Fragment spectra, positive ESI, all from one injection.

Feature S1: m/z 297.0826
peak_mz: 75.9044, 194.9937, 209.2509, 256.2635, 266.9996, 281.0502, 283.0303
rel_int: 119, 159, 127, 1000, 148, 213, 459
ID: Reads as metal adduct ion. Retention time: 275 s.

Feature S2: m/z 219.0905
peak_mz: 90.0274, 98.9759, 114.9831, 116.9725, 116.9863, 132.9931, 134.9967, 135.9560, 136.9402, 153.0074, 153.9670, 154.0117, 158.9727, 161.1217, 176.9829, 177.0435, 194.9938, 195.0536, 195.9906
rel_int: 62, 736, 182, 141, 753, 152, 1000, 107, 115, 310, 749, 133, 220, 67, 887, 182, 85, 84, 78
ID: Reads as calcium adduct ion (CaC8H19O4+). The spectrum may be mixed. Retention time: 279 s.

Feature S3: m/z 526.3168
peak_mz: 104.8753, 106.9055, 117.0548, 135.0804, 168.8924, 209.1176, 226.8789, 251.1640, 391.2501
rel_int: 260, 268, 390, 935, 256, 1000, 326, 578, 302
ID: Likely formula C31H40O6 ([M+NH4]+, ion C31H44NO6+). Likely class: Benzene and substituted derivatives. Retention time: 278 s.
Peak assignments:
- 117.0548: C5H9O3+
- 135.0804: C9H11O+
- 209.1176: C12H17O3+
- 251.1640: C15H23O3+
- 391.2501: C23H35O5+ (C8H9NO lost)
Structure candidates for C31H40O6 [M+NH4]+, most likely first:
- CC(C)OCC(O)COc1ccc(C(C)(C)c2ccc(OCC(O)COCc3ccccc3)cc2)cc1 (in silico) (21%)
- something else (79%)

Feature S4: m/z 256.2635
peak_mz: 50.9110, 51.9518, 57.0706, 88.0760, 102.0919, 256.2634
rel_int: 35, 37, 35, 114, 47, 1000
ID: Tentatively Palmitamide, CCCCCCCCCCCCCCCC(N)=O or a related isomer (C16H33NO, [M+H]+). Retention time: 272 s.
Peak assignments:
- 57.0706: C4H9+ (C12H25NO lost)
- 88.0760: C4H10NO+ (C12H24 lost)
- 102.0919: C5H12NO+ (C11H22 lost)
- 256.2634: C16H34NO+ precursor
Structure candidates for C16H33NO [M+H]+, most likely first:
- Palmitamide, CCCCCCCCCCCCCCCC(N)=O (43%)
- 4-Dodecylmorpholine, CCCCCCCCCCCCN1CCOCC1 (26%)
- something else (31%)

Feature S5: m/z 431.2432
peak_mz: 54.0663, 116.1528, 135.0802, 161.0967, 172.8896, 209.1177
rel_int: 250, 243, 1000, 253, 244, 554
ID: Best ion formula, uncertain: C25H35O6+. Likely class: Benzene and substituted derivatives. Retention time: 279 s.
Peak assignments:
- 135.0802: C9H11O+
- 161.0967: C11H13O+
- 209.1177: C12H17O3+

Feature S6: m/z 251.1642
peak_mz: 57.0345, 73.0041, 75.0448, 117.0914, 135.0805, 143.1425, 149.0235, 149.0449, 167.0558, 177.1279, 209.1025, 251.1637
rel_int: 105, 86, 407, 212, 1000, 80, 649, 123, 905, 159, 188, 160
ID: Best ion formula, uncertain: C15H23O3+. May be an in-source fragment. Retention time: 277 s.
Peak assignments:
- 57.0345: C3H5O+ (C12H18O2 lost)
- 75.0448: C3H7O2+ (C12H16O lost)
- 117.0914: C6H13O2+ (C9H10O lost)
- 135.0805: C9H11O+ (C6H12O2 lost)
- 143.1425: C9H19O+ (C6H4O2 lost)
- 177.1279: C12H17O+ (C3H6O2 lost)
- 251.1637: C15H23O3+ precursor

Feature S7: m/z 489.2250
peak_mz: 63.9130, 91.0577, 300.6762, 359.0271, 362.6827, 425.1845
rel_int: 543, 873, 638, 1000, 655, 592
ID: The ion is C28H34NaO6+. This ion alone may not settle the call. Much of the strong signal is not assigned to this ion. Retention time: 273 s.

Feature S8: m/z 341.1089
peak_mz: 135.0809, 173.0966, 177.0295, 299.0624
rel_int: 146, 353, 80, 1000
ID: Reads as siloxane background ion. Retention time: 279 s.

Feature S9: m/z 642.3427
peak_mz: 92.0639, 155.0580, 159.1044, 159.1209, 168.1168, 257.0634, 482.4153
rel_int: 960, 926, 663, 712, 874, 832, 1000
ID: Best ion formula, uncertain: C39H48NO7+. A better scan would help confirm this. Much of the strong signal is not assigned to this ion. Retention time: 275 s.

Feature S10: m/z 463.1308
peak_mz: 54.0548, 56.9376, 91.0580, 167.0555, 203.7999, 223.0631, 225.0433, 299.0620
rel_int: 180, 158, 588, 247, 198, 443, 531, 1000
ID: Best ion formula, uncertain: C23H22F3N2O3S+. Likely class: Organooxygen compounds. Retention time: 275 s.
Peak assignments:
- 91.0580: C4H11S+

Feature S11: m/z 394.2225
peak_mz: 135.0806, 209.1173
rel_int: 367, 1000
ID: Likely Bisphenol A bis(2,3-dihydroxypropyl) ether, CC(C)(c1ccc(OCC(O)CO)cc1)c1ccc(OCC(O)CO)cc1 (C21H28O6, [M+NH4]+). Likely class: Benzene and substituted derivatives. Retention time: 272 s.
Peak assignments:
- 135.0806: C9H11O+
- 209.1173: C12H17O3+ (*C(C)(C)c1ccc(OCC(O)CO)cc1)
Structure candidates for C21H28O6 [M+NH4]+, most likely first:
- Bisphenol A bis(2,3-dihydroxypropyl) ether, CC(C)(c1ccc(OCC(O)CO)cc1)c1ccc(OCC(O)CO)cc1 (89%)
- something else (11%)

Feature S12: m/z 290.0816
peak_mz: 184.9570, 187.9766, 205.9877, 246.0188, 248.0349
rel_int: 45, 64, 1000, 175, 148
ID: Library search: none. Candidate ion formulas, none certain: C10H16N3O5S+ 0.35. Precursor loses C3H6 to 248.0349. Retention time: 272 s.

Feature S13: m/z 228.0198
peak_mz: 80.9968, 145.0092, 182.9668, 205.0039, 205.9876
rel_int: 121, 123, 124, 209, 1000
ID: Reads as inorganic or metal-containing ion. The spectrum may be mixed. Retention time: 274 s.

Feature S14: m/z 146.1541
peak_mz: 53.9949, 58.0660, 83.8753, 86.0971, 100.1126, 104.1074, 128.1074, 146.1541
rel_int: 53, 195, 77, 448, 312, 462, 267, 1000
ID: Likely formula C8H19NO ([M+H]+, ion C8H20NO+). Retention time: 272 s.
Peak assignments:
- 58.0660: C3H8N+ (C5H12O lost)
- 86.0971: C5H12N+ (C3H8O lost)
- 100.1126: C6H14N+ (C2H6O lost)
- 104.1074: C5H14NO+ (C3H6 lost)
- 146.1541: C8H20NO+ precursor

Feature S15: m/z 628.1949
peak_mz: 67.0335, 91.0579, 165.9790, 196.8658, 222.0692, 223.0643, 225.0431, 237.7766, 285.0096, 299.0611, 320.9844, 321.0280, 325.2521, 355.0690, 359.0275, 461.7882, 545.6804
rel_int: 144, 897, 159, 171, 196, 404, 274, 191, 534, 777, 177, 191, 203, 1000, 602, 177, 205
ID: Reads as siloxane background ion. Retention time: 279 s.

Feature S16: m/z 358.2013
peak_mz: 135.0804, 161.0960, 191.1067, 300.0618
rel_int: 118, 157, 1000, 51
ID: Likely Bisphenol A diglycidyl ether, CC(C)(c1ccc(OCC2CO2)cc1)c1ccc(OCC2CO2)cc1 (C21H24O4, [M+NH4]+). Likely class: Benzene and substituted derivatives. Retention time: 272 s.
Peak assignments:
- 135.0804: C9H11O+
- 161.0960: C11H13O+ (C10H15NO3 lost)
- 191.1067: C12H15O2+ (*C(C)(C)c1ccc(OCC2CO2)cc1)
Structure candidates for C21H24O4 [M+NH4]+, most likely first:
- Bisphenol A diglycidyl ether, CC(C)(c1ccc(OCC2CO2)cc1)c1ccc(OCC2CO2)cc1 (90%)
- something else (10%)

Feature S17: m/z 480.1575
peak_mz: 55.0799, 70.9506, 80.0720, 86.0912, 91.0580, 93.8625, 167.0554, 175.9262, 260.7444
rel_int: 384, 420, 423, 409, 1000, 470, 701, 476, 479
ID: Best ion formula, uncertain: C23H25F3N3O3S+. This ion alone may not settle the call. Much of the strong signal is not assigned to this ion. Retention time: 277 s.

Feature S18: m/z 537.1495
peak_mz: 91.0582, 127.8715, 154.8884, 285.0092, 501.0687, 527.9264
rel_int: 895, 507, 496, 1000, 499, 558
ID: Reads as siloxane background ion. A better scan would help confirm this. Retention time: 279 s.

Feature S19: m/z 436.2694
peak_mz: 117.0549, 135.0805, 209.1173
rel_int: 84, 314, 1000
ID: Likely CC(C)OCC(O)COc1ccc(C(C)(C)c2ccc(OCC(O)CO)cc2)cc1 (C24H34O6, [M+NH4]+). Likely class: Benzene and substituted derivatives. Retention time: 272 s.
Peak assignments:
- 117.0549: C5H9O3+
- 135.0805: C9H11O+
- 209.1173: C12H17O3+
Structure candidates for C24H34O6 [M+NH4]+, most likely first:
- CC(C)OCC(O)COc1ccc(C(C)(C)c2ccc(OCC(O)CO)cc2)cc1 (78%)
- something else (22%)

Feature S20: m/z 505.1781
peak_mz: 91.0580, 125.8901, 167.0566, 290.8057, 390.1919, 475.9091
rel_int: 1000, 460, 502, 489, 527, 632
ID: Reads as siloxane background ion. A better scan would help confirm this. Retention time: 271 s.

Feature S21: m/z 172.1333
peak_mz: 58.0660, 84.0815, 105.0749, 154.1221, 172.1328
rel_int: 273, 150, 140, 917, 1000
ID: Likely formula C9H17NO2 ([M+H]+, ion C9H18NO2+). Retention time: 278 s.
Peak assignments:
- 58.0660: C3H8N+ (C6H10O2 lost)
- 84.0815: C5H10N+ (C4H8O2 lost)
- 154.1221: C9H16NO+ (H2O lost)
- 172.1328: C9H18NO2+ precursor
Structure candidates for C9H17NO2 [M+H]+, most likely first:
- 9-methyl-9-azabicyclo[3.3.1]nonane-1,4-diol, CN1C2CCCC1(O)CCC2O (11%)
- 3-(2-hydroxypropyl)-1-methylpiperidin-4-one, CC(O)CC1CN(C)CCC1=O (5%)
- something else (84%)

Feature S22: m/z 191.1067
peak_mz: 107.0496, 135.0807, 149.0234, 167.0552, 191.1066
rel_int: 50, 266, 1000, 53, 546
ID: The ion is C12H15O2+. This ion alone may not settle the call. Much of the strong signal is not assigned to this ion. Retention time: 272 s.

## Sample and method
Species: Homo sapiens
Mass spectrometer: Thermo Scientific Q Exactive Orbitrap
Time: run-in start (before transplantation)
Material: cerebrospinal fluid
Clinical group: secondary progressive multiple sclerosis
Method: lipidomics positive mode
Treatment: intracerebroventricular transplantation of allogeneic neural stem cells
Sample: time group: START
Data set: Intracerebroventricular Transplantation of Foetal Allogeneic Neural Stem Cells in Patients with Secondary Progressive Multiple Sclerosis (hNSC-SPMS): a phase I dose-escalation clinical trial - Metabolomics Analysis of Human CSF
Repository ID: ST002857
